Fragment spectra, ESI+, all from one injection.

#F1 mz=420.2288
124.038 0.025
130.066 0.187 "C9H8N+"
166.087 0.369 "C9H12NO2+"
167.091 0.078
180.104 0.120
277.134 0.028
280.120 0.053
295.145 1.000 "C18H19N2O2+"
296.147 0.282
297.151 0.061
-> Best ion formula, uncertain: C25H30N3O3+. Retention 4.9 min.

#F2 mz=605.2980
148.077 0.240 "C9H10NO+"
166.087 0.932 "C9H12NO2+"
229.135 0.142 "C14H17N2O+"
271.144 0.223 "C16H19N2O2+"
273.126 0.204 "C18H15N3+•"
289.155 1.000 "C16H21N2O3+"
290.158 0.165
291.170 0.150 "C16H23N2O3+"
602.310 0.548
603.314 0.167
-> Best ion formula, uncertain: C33H41N4O7+. This scan alone may not settle the call. Retention 4.9 min.

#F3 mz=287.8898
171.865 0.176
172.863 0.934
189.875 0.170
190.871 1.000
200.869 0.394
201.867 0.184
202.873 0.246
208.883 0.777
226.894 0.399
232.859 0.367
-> Likely inorganic or metal-containing ion. Retention 12.4 min.

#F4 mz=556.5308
240.268 0.084 "C16H34N+"
252.271 0.328
268.265 0.121 "C17H34NO+"
270.280 0.615 "C17H36NO+"
271.285 0.178
520.507 0.295
521.513 0.230
538.520 1.000 "C34H68NO3+ loss of H2O"
539.522 0.388
556.531 0.120 "precursor"
-> Likely formula C34H69NO4 ([M+H]+, ion C34H70NO4+). This scan alone may not settle the call. Retention 9.9 min.

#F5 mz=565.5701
142.939 0.026
281.295 0.184 "C18H37N2+"
282.280 1.000 "C18H36NO+"
283.284 0.233
299.308 0.172 "C18H39N2O+"
309.328 0.123 "C20H41N2+"
310.312 0.879 "C20H40NO+"
311.316 0.148
327.338 0.177 "C20H43N2O+"
565.568 0.099 "precursor"
-> [M+H]+ of C36H72N2O2; probably N-[2-(hexadecanoylamino)ethyl]octadecanamide, CCCCCCCCCCCCCCCCCC(=O)NCCNC(=O)CCCCCCCCCCCCCCC or a near isomer. Retention 9.3 min.
Candidates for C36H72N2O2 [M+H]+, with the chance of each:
  N-[2-(hexadecanoylamino)ethyl]octadecanamide, CCCCCCCCCCCCCCCCCC(=O)NCCNC(=O)CCCCCCCCCCCCCCC, p=0.73
  something else, p=0.27

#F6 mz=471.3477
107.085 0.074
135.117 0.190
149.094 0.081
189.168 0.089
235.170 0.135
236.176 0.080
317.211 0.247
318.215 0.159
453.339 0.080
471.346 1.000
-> [M+H]+ of C30H46O4; a weak lead is enoxolone, CC1(C(=O)O)CCC2(C)CCC3(C)C(=CC(=O)C4C5(C)CCC(O)C(C)(C)C5CCC43C)C2C1 or something close to it. Retention 6.7 min.

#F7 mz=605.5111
200.953 0.039
206.893 0.040
208.894 0.034
226.958 0.044
321.244 0.039 "C20H33O3+"
323.256 0.513 "C18H36NaO3+"
324.262 0.057
602.529 0.039
605.512 1.000 "precursor"
-> Likely formula C36H70O5 ([M+Na]+, ion C36H70NaO5+). Another ion of the same compound would help confirm this. Retention 10.2 min.

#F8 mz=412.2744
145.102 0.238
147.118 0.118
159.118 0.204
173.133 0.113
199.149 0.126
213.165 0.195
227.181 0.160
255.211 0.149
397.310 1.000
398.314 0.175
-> Low-mass fragments fit 173.133 C13H17+, 159.118 C12H15+, 147.118 C11H15+, 145.102 C11H13+. Retention 5.9 min.

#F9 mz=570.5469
266.285 0.374 "C18H36N+"
267.291 0.111
268.264 0.113 "C17H34NO+"
284.295 0.665 "C18H38NO+"
285.299 0.121
302.306 0.109 "C18H40NO2+"
534.526 0.294 "C35H68NO2+ loss of 2 H2O"
552.537 1.000 "C35H70NO3+ loss of H2O"
553.540 0.426
570.551 0.139 "precursor"
-> Tentatively the lipid Cer 35:0;O3 (C35H71NO4, [M+H]+). Retention 10.3 min.

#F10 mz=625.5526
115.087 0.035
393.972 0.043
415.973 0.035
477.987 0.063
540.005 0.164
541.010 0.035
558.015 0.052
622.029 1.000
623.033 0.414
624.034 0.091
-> Ion formula C37H73N2O5+; adduct and structure open. Much of the strong signal is not assigned to this ion. Retention 9.3 min.

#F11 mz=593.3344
124.076 0.061 "C7H10NO+"
180.103 1.000 "C10H14NO2+"
181.106 0.118
303.171 0.567 "C17H23N2O3+"
304.174 0.115
343.167 0.127 "C19H23N2O4+"
344.173 0.084
468.250 0.101 "C26H34N3O5+"
469.253 0.035
-> [M+H]+ of C33H44N4O6; best candidate, uncertain: Urobilinogen, CCC1=C(C)C(Cc2[nH]c(Cc3[nH]c(CC4NC(=O)C(C)=C4CC)c(C)c3CCC(=O)O)c(CCC(=O)O)c2C)NC1=O. Retention 5.2 min.
Candidates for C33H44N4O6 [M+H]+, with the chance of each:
  Urobilinogen, CCC1=C(C)C(Cc2[nH]c(Cc3[nH]c(CC4NC(=O)C(C)=C4CC)c(C)c3CCC(=O)O)c(CCC(=O)O)c2C)NC1=O, p=0.65
  CCC1=C(C)C(Cc2[nH]c(Cc3[nH]c(CC4NC(=O)C(CC)=C4C)c(C)c3CCC(=O)O)c(CCC(=O)O)c2C)NC1=O, p=0.06
  something else, p=0.29

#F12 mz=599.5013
90.976 0.051
158.964 0.047
226.954 0.061
303.232 0.062
319.261 0.139 "C19H36NaO2+"
596.601 0.032
599.501 1.000 "precursor"
-> Likely formula C37H68O4 ([M+Na]+, ion C37H68NaO4+). Retention 11.7 min.
Candidates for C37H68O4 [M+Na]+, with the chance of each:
  9-[(9Z,12Z)-octadeca-9,12-dienoyl]oxynonadecanoic acid, CCCCCC=CCC=CCCCCCCCC(=O)OC(CCCCCCCCCC)CCCCCCCC(=O)O, p=0.30
  FAHFA 37:2, CCCCCCCCC=CC(CCCCCCC(=O)O)OC(=O)CCCCCCCC=CCCCCCCCCC, p=0.22
  CCCCCCCCC=CCCCCCCCCC(=O)OC(CC=CCCCCCCCC(=O)O)CCCCCC, p=0.13
  something else, p=0.35

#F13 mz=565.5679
281.296 0.170 "C18H37N2+"
282.280 0.960 "C18H36NO+"
283.283 0.210
299.307 0.237 "C18H39N2O+"
300.310 0.049
309.326 0.146 "C20H41N2+"
310.312 1.000 "C20H40NO+"
311.316 0.210
327.338 0.182 "C20H43N2O+"
565.566 0.072 "precursor"
-> [M+H]+ of C36H72N2O2; probably N-[2-(hexadecanoylamino)ethyl]octadecanamide, CCCCCCCCCCCCCCCCCC(=O)NCCNC(=O)CCCCCCCCCCCCCCC or a near isomer. Retention 9.4 min.
Candidates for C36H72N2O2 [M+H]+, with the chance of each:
  N-[2-(hexadecanoylamino)ethyl]octadecanamide, CCCCCCCCCCCCCCCCCC(=O)NCCNC(=O)CCCCCCCCCCCCCCC, p=0.73
  something else, p=0.27

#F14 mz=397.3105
105.070 0.251 "C8H9+"
119.086 0.232 "C9H11+"
133.101 0.272 "C10H13+"
145.103 0.428
147.118 0.219 "C11H15+"
159.118 0.283 "C12H15+"
161.133 0.208 "C12H17+"
213.165 0.246 "C16H21+"
227.180 0.213 "C17H23+"
397.310 1.000 "precursor"
-> Likely formula C27H44O4 ([M+H-2H2O]+, ion C27H41O2+). Retention 5.9 min.

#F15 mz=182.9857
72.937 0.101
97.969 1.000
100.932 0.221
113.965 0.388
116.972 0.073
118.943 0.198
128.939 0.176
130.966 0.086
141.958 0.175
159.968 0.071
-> Likely inorganic or metal-containing ion. Retention 12.4 min.

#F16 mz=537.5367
281.296 0.154 "C18H37N2+"
282.280 1.000 "C18H36NO+"
283.284 0.222
284.286 0.022
299.307 0.222 "C18H39N2O+"
300.310 0.034
537.540 0.024 "precursor"
-> [M+H]+ of C34H68N2O2; a weak lead is N-[2-(hexadecanoylamino)ethyl]hexadecanamide, CCCCCCCCCCCCCCCC(=O)NCCNC(=O)CCCCCCCCCCCCCCC or something close to it. Retention 11.3 min.
Candidates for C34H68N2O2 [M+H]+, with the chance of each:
  N-[2-(hexadecanoylamino)ethyl]hexadecanamide, CCCCCCCCCCCCCCCC(=O)NCCNC(=O)CCCCCCCCCCCCCCC, p=0.68
  something else, p=0.32

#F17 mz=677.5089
284.821 0.034
348.251 0.040 "C19H35NNaO3+"
397.271 0.053
435.287 0.157
441.337 0.043 "C27H46NaO3+"
443.346 0.147 "C22H48N2NaO5+"
538.521 0.055 "C34H68NO3+"
590.478 0.082
591.484 0.045
677.510 1.000 "precursor"
-> Likely formula C37H70N2O7 ([M+Na]+, ion C37H70N2NaO7+). Likely class: Carboxylic acids and derivatives. This scan alone may not settle the call. Retention 10.0 min.
Candidates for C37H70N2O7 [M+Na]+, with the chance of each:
  CC(C)CCCCCCCCCCCC(=O)OC(CCCCCCCCCCCC(C)C)CC(=O)NCC(=O)NC(CO)C(=O)O, p=0.43
  NAGlySer 15:0/17:0, CCCCCCCCCCCCCCC(=O)OC(CCCCCCCC)CCCCCCCC(=O)NCC(=O)NC(CO)C(=O)O, p=0.06
  CCCC(C)CCCCCCCCCC(CC(=O)NCC(=O)NC(CO)C(=O)O)OC(=O)CCCCCCCCCCCC(C)C, p=0.04
  something else, p=0.47

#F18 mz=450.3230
159.118 0.365
189.165 0.281 "C14H21+"
199.149 0.283 "C15H19+"
201.165 0.429 "C15H21+"
215.180 0.509 "C16H23+"
321.258 0.430 "C24H33+"
339.270 0.785 "C24H35O+"
413.306 0.958
414.303 1.000 "C26H40NO3+ loss of 2 H2O"
415.309 0.430
-> Likely Glycoursodeoxycholic acid, CC(CCC(=O)NCC(=O)O)C1CCC2C3C(O)CC4CC(O)CCC4(C)C3CCC12C (C26H43NO5, [M+H]+). Likely class: Steroids and steroid derivatives. Retention 5.2 min.
Candidates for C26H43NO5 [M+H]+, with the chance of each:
  Glycoursodeoxycholic acid, CC(CCC(=O)NCC(=O)O)C1CCC2C3C(O)CC4CC(O)CCC4(C)C3CCC12C, p=0.80
  glycodeoxycholic acid, CC(CCC(=O)NCC(=O)O)C1CCC2C3CCC4CC(O)CCC4(C)C3CC(O)C12C, p=0.03
  something else, p=0.17

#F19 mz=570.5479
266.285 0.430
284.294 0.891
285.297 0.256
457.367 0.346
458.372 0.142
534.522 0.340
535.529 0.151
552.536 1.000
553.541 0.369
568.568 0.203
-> Ion formula C35H72NO4+; adduct and structure open. This scan alone may not settle the call. Retention 10.2 min.

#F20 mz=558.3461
126.022 0.127 "C2H8NO3S+"
142.939 0.087
159.117 0.111 "C12H15+"
227.179 0.085
241.196 0.096 "C18H25+"
250.110 0.086 "C10H20NO4S+"
379.299 0.304 "C27H39O+"
380.305 0.125
504.315 1.000 "C29H46NO4S+ loss of 3 H2O"
505.316 0.372
-> Likely formula C29H51NO7S ([M+H]+, ion C29H52NO7S+). Likely class: Steroids and steroid derivatives. Retention 4.9 min.
Candidates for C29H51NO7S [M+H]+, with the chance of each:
  CC(CCCC(C)C1CCC2C3C(O)CC4CC(O)CCC4(C)C3CC(O)C12C)C(=O)NCCS(=O)(=O)O, p=0.44
  something else, p=0.56

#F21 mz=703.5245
158.966 0.042
226.952 0.048
329.242 0.049 "C15H34N2NaO4+"
355.071 0.039
419.255 0.343 "C21H36N2NaO5+"
420.258 0.174
604.079 0.029
703.523 1.000 "precursor"
-> Best ion formula, uncertain: C39H72N2NaO7+. Retention 11.5 min.
Candidates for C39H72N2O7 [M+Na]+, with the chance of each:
  CCCCCCC=CC(CCCCCCC(=O)NCC(=O)NC(CO)C(=O)O)OC(=O)CCCCCCCCCCCCCCCCC, p=0.42
  something else, p=0.58

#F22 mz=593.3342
124.076 0.074 "C7H10NO+"
180.103 1.000 "C10H14NO2+"
181.106 0.126
303.171 0.500 "C17H23N2O3+"
304.173 0.094
343.166 0.155 "C19H23N2O4+"
344.176 0.068 "C22H22N3O+"
468.250 0.042 "C26H34N3O5+"
470.266 0.057 "C26H36N3O5+"
591.325 0.029
-> [M+H]+ of C33H44N4O6; best candidate, uncertain: Urobilinogen, CCC1=C(C)C(Cc2[nH]c(Cc3[nH]c(CC4NC(=O)C(C)=C4CC)c(C)c3CCC(=O)O)c(CCC(=O)O)c2C)NC1=O. Retention 5.2 min.
Candidates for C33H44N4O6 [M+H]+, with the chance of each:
  Urobilinogen, CCC1=C(C)C(Cc2[nH]c(Cc3[nH]c(CC4NC(=O)C(C)=C4CC)c(C)c3CCC(=O)O)c(CCC(=O)O)c2C)NC1=O, p=0.65
  CCC1=C(C)C(Cc2[nH]c(Cc3[nH]c(CC4NC(=O)C(CC)=C4C)c(C)c3CCC(=O)O)c(CCC(=O)O)c2C)NC1=O, p=0.06
  something else, p=0.29

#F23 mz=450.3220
149.133 0.256 "C11H17+"
158.082 0.277 "C7H12NO3+ (piece *C(C)CCC(=O)NCC(=O)O)"
161.132 0.272 "C12H17+"
215.180 0.431 "C16H23+"
229.159 0.280 "C16H21O+"
321.258 0.532 "C24H33+"
339.269 0.807 "C24H35O+"
340.272 0.246
414.301 1.000 "C26H40NO3+ loss of 2 H2O"
415.305 0.290
-> Likely Glycoursodeoxycholic acid, CC(CCC(=O)NCC(=O)O)C1CCC2C3C(O)CC4CC(O)CCC4(C)C3CCC12C (C26H43NO5, [M+H]+). Retention 5.3 min.
Candidates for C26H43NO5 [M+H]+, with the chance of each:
  Glycoursodeoxycholic acid, CC(CCC(=O)NCC(=O)O)C1CCC2C3C(O)CC4CC(O)CCC4(C)C3CCC12C, p=0.82
  glycodeoxycholic acid, CC(CCC(=O)NCC(=O)O)C1CCC2C3CCC4CC(O)CCC4(C)C3CC(O)C12C, p=0.03
  something else, p=0.15

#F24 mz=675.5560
109.103 0.077
147.117 0.082 "C11H15+"
163.149 0.117 "C12H19+"
221.155 0.087 "C14H21O2+"
321.260 0.099 "C24H33+"
339.270 0.077 "C24H35O+"
357.281 1.000 "C24H37O2+"
358.283 0.313
538.519 0.499
539.527 0.126
-> Likely formula C42H74O6 ([M+H]+, ion C42H75O6+). Likely class: Steroids and steroid derivatives. This scan alone may not settle the call. Retention 9.6 min.
Candidates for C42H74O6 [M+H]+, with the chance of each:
  CCCCCCC(O)CCCCCCCCCCC(=O)OC1CCC2(C)C(CCC3C2CC(O)C2(C)C(C(C)CCC(=O)O)CCC32)C1 (in silico), p=0.07
  CCCCCCC(O)CCCCCCCCCCC(=O)OC1CCC2(C)C(C1)CC(O)C1C2CCC2(C)C(C(C)CCC(=O)O)CCC12 (in silico), p=0.05
  something else, p=0.88

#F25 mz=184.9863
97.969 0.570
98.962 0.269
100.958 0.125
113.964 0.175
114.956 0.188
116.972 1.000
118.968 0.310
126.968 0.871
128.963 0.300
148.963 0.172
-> Likely inorganic or metal-containing ion. Retention 12.3 min.

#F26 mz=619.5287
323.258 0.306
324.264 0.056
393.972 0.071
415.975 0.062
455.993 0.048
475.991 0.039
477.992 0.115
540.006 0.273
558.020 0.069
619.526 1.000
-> Best ion formula, uncertain: C37H72NaO5+. Another ion of the same compound would help confirm this. Retention 10.9 min.

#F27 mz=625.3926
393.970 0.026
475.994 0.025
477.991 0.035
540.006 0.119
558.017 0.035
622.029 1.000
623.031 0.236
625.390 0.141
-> Best ion formula, uncertain: C32H58NaO10+. Another ion of the same compound would help confirm this. Much of the strong signal is not assigned to this ion. Retention 6.5 min.

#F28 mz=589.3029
180.102 0.513 "C10H14NO2+"
181.106 0.089
297.125 0.035
299.140 1.000 "C17H19N2O3+"
300.142 0.156
301.155 0.310 "C17H21N2O3+"
302.159 0.079
303.172 0.174 "C17H23N2O3+"
464.217 0.144 "C26H30N3O5+"
465.217 0.036
-> [M+H]+ of C33H40N4O6; a weak lead is C=CC1=C(C)C(Cc2[nH]c(Cc3[nH]c(C=C4NC(=O)C(C)=C4CC)c(C)c3CCC(=O)O)c(CCC(=O)O)c2C)NC1=O or something close to it. Retention 6.4 min.

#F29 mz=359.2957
95.085 0.819 "C7H11+"
107.087 0.706 "C8H11+"
109.102 0.629 "C8H13+"
121.102 0.887 "C9H13+"
133.101 0.441 "C10H13+"
135.117 1.000 "C10H15+"
149.133 0.763 "C11H17+"
163.149 0.475 "C12H19+"
195.138 0.372 "C12H19O2+"
359.295 0.611 "precursor"
-> [M+H-H2O]+ of C24H40O3; best candidate, uncertain: Lithocholic acid, CC(CCC(=O)O)C1CCC2C3CCC4CC(O)CCC4(C)C3CCC12C. Retention 6.7 min.
Candidates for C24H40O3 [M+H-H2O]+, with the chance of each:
  Lithocholic acid, CC(CCC(=O)O)C1CCC2C3CCC4CC(O)CCC4(C)C3CCC12C, p=0.60
  CC(CCC(=O)O)C1CCC2C3CCC4CCCC(O)C4(C)C3CCC12C, p=0.04
  7alpha-Hydroxy-5beta-cholan-24-oic Acid, CC(CCC(=O)O)C1CCC2C3C(O)CC4CCCCC4(C)C3CCC12C, p=0.03
  something else, p=0.33

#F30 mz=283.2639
83.086 0.510 "C6H11+"
93.071 0.756 "C7H9+"
95.085 0.579 "C7H11+"
97.100 0.472
107.086 0.729 "C8H11+"
109.102 0.392 "C8H13+"
121.102 0.680 "C9H13+"
135.116 1.000 "C10H15+"
149.134 0.617
163.149 0.390
-> Likely formula C18H34O2 ([M+H]+, ion C18H35O2+). Retention 6.9 min.

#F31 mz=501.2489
95.050 1.000 "C6H7O+"
145.100 0.313
147.118 0.324 "C11H15+"
223.112 0.334 "C16H15O+"
277.159 0.457 "C20H21O+"
335.199 0.363
363.196 0.539 "C24H27O3+"
381.207 0.732 "C24H29O4+"
399.216 0.423 "C24H31O5+"
405.205 0.391 "C26H29O4+ loss of C2H8O4"
-> Best ion formula, uncertain: C28H37O8+. Retention 4.8 min.

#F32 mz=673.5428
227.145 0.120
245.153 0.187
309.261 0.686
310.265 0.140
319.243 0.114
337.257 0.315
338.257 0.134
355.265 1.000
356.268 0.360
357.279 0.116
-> Ion formula C42H73O6+; adduct and structure open. This scan alone may not settle the call. Retention 9.3 min.

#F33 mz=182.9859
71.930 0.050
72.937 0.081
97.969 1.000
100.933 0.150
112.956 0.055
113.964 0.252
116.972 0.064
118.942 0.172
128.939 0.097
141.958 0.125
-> Likely inorganic or metal-containing ion. Retention 12.5 min.

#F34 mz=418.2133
130.066 1.000 "C9H8N+"
131.069 0.095
159.116 0.058
229.134 0.315 "C14H17N2O+"
230.136 0.052
273.159 0.049 "C16H21N2O2+"
289.154 0.869 "C16H21N2O3+"
290.158 0.121
301.155 0.281 "C17H21N2O3+"
302.158 0.061
-> Likely formula C25H27N3O3 ([M+H]+, ion C25H28N3O3+). Retention 5.3 min.

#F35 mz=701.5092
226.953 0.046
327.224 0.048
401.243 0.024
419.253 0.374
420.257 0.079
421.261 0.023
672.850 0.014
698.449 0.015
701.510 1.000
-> Best ion formula, uncertain: C44H70NaO5+. This scan alone may not settle the call. Retention 10.8 min.

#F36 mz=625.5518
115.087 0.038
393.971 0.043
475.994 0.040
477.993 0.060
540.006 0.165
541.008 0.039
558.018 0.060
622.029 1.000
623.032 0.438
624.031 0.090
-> Ion formula C37H73N2O5+; adduct and structure open. Much of the strong signal is not assigned to this ion. Retention 9.2 min.

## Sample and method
Sample origin: Homo sapiens
Acquired on: maXis
Preparation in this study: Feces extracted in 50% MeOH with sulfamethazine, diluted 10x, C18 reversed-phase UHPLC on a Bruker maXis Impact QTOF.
Treatment: no buffer
Material: feces
Extract: 50% methanol
Method: C18 RP-UHPLC, Bruker maXis Impact
Clinical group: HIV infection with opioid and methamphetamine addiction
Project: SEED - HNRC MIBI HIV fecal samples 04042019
Tags: CMI, SEED, HIV, fecal, Human
Repository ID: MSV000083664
